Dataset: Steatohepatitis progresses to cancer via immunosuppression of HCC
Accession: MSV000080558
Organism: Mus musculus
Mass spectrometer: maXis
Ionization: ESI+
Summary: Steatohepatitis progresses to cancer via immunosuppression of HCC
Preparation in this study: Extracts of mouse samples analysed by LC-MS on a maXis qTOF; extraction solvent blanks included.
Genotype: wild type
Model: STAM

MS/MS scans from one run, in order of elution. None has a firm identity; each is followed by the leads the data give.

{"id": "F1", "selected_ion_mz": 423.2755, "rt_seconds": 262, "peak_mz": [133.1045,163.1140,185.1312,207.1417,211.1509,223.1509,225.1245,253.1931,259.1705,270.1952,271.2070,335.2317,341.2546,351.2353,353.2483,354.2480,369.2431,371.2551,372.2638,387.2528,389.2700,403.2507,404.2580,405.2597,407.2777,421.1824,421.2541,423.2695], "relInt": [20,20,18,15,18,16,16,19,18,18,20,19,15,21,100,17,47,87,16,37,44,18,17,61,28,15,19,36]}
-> Unknown.

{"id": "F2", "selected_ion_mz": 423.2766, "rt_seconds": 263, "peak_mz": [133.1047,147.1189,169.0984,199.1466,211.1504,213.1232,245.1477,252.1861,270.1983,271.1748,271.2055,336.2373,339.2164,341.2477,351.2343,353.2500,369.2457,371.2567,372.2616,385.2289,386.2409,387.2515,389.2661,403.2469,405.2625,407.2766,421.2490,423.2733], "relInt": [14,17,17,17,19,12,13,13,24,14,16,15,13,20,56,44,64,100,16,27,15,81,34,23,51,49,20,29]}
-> Ion formula C24H39O6+; adduct and structure open. This scan alone may not settle the call.

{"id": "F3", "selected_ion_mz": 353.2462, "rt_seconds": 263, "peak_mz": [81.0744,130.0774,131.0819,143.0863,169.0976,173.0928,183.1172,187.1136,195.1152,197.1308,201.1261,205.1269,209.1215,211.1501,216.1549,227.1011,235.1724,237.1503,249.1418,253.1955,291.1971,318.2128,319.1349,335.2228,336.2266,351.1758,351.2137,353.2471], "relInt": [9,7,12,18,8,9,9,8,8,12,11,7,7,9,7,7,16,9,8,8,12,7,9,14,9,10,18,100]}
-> Ion formula C24H33O2+; adduct and structure open. This scan alone may not settle the call.

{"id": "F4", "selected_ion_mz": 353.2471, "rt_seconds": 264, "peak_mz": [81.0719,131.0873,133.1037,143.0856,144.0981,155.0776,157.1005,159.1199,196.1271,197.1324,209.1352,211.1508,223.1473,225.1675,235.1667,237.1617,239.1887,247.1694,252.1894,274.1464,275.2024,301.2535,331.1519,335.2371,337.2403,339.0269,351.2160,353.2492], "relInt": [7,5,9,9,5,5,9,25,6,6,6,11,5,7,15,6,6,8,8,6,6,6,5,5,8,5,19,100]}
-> Best ion formula, uncertain: C24H33O2+.

{"id": "F5", "selected_ion_mz": 371.2578, "rt_seconds": 265, "peak_mz": [119.0851,133.1018,143.0869,145.1011,147.1192,157.1019,159.1175,169.0997,171.1136,185.1361,187.1464,197.1325,211.1476,213.1637,225.1943,226.1708,227.1418,245.1552,247.1737,253.1989,335.2375,337.2552,351.2258,353.2472,354.2536,355.2621,369.2510,371.2591], "relInt": [9,6,10,7,9,8,9,6,7,9,7,9,18,10,6,6,8,7,9,8,20,6,6,100,10,36,6,93], "assignment": ["C9H11+","C10H13+","C11H11+","C11H13+","","C12H13+","C12H15+","","","","","C15H17+","","C16H21+","","","","C16H21O2+","","","C24H31O+","","","C24H33O2+","","","","C24H35O3+ (precursor)"]}
-> Ion formula C24H35O3+; adduct and structure open. This scan alone may not settle the call. Estimated probability 0.97.

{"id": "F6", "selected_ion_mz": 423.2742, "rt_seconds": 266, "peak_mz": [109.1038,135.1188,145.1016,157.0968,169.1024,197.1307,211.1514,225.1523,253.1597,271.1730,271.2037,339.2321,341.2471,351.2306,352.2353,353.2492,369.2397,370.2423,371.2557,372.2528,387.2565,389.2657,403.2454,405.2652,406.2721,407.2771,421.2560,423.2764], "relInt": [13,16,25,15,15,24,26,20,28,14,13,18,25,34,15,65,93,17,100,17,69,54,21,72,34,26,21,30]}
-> Ion C24H39O6+, likely [M+H]+ of C24H38O6; structure open.

{"id": "F7", "selected_ion_mz": 432.2475, "rt_seconds": 268, "peak_mz": [159.1181,177.1369,184.1120,201.1673,236.1250,271.1995,278.1526,285.1269,285.2173,286.2345,289.1879,290.1887,299.0971,302.1404,333.1644,333.2123,335.1956,336.1991,339.0874,371.2540,388.1819,390.2725,404.2521,417.3382,430.2244,430.2522,430.2977,432.2469], "relInt": [2,1,1,1,7,2,1,1,1,1,6,1,1,1,1,1,15,2,1,3,1,1,2,1,2,1,2,100], "assignment": ["C12H15+","C9H18N2Na+","C13H14N+","","C8H18N3O5+","C12H28N2NaO3+","","","","","","","","","","","C16H28N2NaO4+","","","","","","C20H35N3NaO4+","","","","","C21H35N3NaO5+ (precursor)"]}
-> Ion C21H35N3NaO5+, likely [M+Na]+ of C21H35N3O5; structure open. This ion alone may not settle the call. Estimated probability 0.83.

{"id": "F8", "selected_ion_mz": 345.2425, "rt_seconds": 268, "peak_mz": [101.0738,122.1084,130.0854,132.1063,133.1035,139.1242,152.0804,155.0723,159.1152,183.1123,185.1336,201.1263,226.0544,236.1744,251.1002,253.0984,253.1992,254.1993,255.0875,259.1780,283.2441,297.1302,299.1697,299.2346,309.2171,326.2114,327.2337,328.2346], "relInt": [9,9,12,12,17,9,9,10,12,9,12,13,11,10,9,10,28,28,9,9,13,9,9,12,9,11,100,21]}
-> Ion formula C22H33O3+; adduct and structure open.

{"id": "F9", "selected_ion_mz": 307.2012, "rt_seconds": 271, "peak_mz": [83.0868,93.0767,100.9927,109.0887,120.0820,122.0978,124.0916,126.0941,133.0343,133.0998,135.0811,168.0000,182.1174,182.1651,191.0962,193.0858,199.0906,213.1637,224.1334,231.0923,241.1029,247.1822,263.0992,274.1667,278.1442,298.1538,305.2445,307.2002], "relInt": [4,6,4,5,8,41,5,8,4,4,5,5,100,5,8,5,4,4,5,6,4,12,5,4,4,5,4,45], "assignment": ["","","","","C8H10N+","C8H12N+","","","","","C9H11O+","","C10H16NO2+","","","C11H13O3+","","","","","","C15H23N2O+","","","","","","C17H27N2O3+ (precursor)"]}
-> Best ion formula, uncertain: C17H27N2O3+. Estimated probability 0.60.

{"id": "F10", "selected_ion_mz": 363.2533, "rt_seconds": 271, "peak_mz": [121.1015,123.1178,131.0871,133.1037,147.1160,157.1013,159.1172,161.1326,171.1170,185.1332,186.1391,187.1466,191.1451,211.1465,239.1742,243.2097,253.1954,271.2042,281.2227,299.2419,300.2428,309.2209,315.2322,327.2322,328.2332,345.2432,346.2391,363.2506], "relInt": [11,8,12,8,18,10,27,21,8,19,7,9,9,8,8,11,24,10,19,22,9,11,9,100,26,79,17,15], "assignment": ["C9H13+","C9H15+","","","","C12H13+","C12H15+","C12H17+","C13H15+","C14H17+","","","","","","","C19H25+","","","","","C22H29O+","C21H31O2+","C22H31O2+","","C22H33O3+","","C22H35O4+ (precursor)"]}
-> Ion C22H35O4+, likely [M+H]+ of C22H34O4; structure open. Estimated probability 0.82.
Structure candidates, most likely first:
- CC1C(=O)OC2CC3C4CCC5CC(O)C(O)CC5(C)C4CCC3(C)C21 as [M+H]+ 0.07
- Dinorhyocholic acid, CC(C(=O)O)C1CCC2C3C(O)C(O)C4CC(O)CCC4(C)C3CCC12C as [M+H-H2O]+ 0.07
- none of these 0.86

{"id": "F11", "selected_ion_mz": 363.2529, "rt_seconds": 272, "peak_mz": [119.0857,121.1021,131.0884,133.1019,145.1015,147.1190,159.1169,161.1313,165.0910,171.1181,173.1322,185.1320,199.1484,211.1460,241.1949,253.1955,254.1996,271.2055,281.2259,299.2355,300.2388,309.2214,315.2339,327.2316,328.2331,345.2411,346.2455,363.2539], "relInt": [5,7,4,8,6,11,18,9,5,4,7,7,6,4,4,25,10,17,12,19,5,9,7,100,21,65,19,17], "assignment": ["C9H11+","C9H13+","","C10H13+","C11H13+","","C12H15+","","C10H13O2+","C13H15+","C13H17+","","C15H19+","","C18H25+","C19H25+","","C19H27O+","C21H29+","","","C22H29O+","C21H31O2+","C22H31O2+","","","","C22H35O4+ (precursor)"]}
-> Ion C22H35O4+, likely [M+H]+ of C22H34O4; structure open. Likely class: Steroids and steroid derivatives. Estimated probability 0.85.
Structure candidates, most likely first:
- CC1C(=O)OC2CC3C4CCC5CC(O)C(O)CC5(C)C4CCC3(C)C21 as [M+H]+ 0.07
- Dinorhyocholic acid, CC(C(=O)O)C1CCC2C3C(O)C(O)C4CC(O)CCC4(C)C3CCC12C as [M+H-H2O]+ 0.07
- none of these 0.86

{"id": "F12", "selected_ion_mz": 345.2425, "rt_seconds": 273, "peak_mz": [81.0723,107.0862,121.1031,131.0886,133.1020,135.1177,145.1020,147.1190,157.1030,159.1188,161.1338,173.1325,175.1484,179.1051,185.1341,243.2083,253.1944,254.2012,271.2045,272.2058,281.2244,291.2083,299.2373,309.2213,315.2321,327.2318,328.2348,345.2422], "relInt": [4,4,4,5,7,6,5,10,6,14,10,6,4,4,6,4,31,6,8,4,12,3,14,11,8,100,22,87], "assignment": ["","","","","C10H13+","C10H15+","C11H13+","","","","C12H17+","C13H17+","","","","","","","","","","","C21H31O+","C22H29O+","C21H31O2+","C22H31O2+","","C22H33O3+ (precursor)"]}
-> Ion formula C22H33O3+; adduct and structure open. This scan alone may not settle the call. Estimated probability 0.96.
Structure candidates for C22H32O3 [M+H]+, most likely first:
- Medrysone, CC(=O)C1CCC2C3CC(C)C4=CC(=O)CCC4(C)C3C(O)CC12C 0.23
- CC12CCC(O)CC1=CCC1C2CCC2(C)C(C(=O)C=CO)CCC12 0.08
- none of these 0.69

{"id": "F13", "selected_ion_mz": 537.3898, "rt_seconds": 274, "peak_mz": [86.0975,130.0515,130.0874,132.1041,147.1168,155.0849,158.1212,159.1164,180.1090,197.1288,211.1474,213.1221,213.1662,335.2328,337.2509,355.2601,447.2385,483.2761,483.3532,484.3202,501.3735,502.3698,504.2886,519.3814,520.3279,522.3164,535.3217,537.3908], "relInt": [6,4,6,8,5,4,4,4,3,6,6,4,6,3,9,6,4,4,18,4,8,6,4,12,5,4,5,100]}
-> Ion formula C30H53N2O6+; adduct and structure open.

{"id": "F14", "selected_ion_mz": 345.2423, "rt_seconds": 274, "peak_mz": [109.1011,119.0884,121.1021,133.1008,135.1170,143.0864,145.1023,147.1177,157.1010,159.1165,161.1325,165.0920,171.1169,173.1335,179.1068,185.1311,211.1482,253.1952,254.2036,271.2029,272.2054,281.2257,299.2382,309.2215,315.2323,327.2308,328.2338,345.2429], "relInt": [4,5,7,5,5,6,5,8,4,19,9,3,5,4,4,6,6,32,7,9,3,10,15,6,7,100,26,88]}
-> Ion formula C22H33O3+; adduct and structure open.

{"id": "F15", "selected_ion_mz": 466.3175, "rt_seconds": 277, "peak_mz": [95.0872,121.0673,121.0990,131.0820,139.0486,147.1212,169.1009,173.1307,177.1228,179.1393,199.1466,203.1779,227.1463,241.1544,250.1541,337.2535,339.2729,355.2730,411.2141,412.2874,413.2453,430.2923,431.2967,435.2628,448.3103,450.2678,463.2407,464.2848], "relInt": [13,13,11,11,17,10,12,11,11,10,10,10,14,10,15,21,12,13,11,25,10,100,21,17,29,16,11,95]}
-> Best ion formula, uncertain: C26H44NO6+.
